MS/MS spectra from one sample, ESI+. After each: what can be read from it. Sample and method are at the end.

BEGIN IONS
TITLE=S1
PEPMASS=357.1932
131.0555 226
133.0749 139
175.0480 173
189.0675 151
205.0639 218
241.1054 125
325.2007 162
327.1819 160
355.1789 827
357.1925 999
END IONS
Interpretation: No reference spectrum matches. Candidate ion formulas, none certain: C17H30N2O4P+, score 0.11. Precursor loses CH2O to 327.1819. tR 267 s.

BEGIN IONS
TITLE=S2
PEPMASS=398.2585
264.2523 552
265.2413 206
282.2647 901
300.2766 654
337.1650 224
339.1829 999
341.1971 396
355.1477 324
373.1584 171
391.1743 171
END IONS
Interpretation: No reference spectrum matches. No formula scored well. tR 270 s.

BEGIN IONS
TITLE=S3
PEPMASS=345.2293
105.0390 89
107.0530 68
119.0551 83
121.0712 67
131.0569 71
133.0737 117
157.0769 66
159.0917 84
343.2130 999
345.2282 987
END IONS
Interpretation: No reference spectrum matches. Candidate ion formulas, none certain: C19H29N4O2+, score 0.09. Small ions: 159.0917 C10H11N2+. tR 267 s.

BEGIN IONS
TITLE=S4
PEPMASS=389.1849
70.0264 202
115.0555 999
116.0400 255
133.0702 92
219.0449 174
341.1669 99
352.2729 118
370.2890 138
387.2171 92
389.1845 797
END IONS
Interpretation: Tentative composition C24H25N2O3+. This scan alone may not settle the call. tR 266 s.

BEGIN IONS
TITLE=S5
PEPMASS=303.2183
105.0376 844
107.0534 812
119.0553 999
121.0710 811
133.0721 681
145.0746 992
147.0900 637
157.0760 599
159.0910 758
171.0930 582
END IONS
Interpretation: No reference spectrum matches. No formula scored well. Small ions: 157.0760 C10H9N2+. tR 270 s.

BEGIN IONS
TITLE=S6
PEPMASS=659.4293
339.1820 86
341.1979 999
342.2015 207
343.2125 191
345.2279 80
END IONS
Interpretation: Tentative composition C40H60NaO6+. Another ion of the same compound would help confirm this. tR 275 s.

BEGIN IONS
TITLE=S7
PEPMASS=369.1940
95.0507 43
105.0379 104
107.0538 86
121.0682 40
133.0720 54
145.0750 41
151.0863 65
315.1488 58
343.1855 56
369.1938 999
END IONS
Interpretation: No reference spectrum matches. No formula scored well. Small ions: 151.0863 C8H11N2O+. tR 277 s.

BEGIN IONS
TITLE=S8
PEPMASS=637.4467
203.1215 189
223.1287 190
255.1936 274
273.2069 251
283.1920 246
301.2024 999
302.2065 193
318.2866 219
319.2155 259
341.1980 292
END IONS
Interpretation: Tentative composition C40H61O6+. tR 284 s.

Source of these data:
Species: Sarcophyton glaucum
Acquired on: maXis
Genotype: clade F
Method: C18 reverse phase, ESI positive, maXis
Material: soft coral tissue, dried
Extract: dichloromethane-methanol (1:1)
Latitude and longitude as deposited: 7.08 N, 134.26 E
Study: Sarcophyton coral samples from Palau
Repository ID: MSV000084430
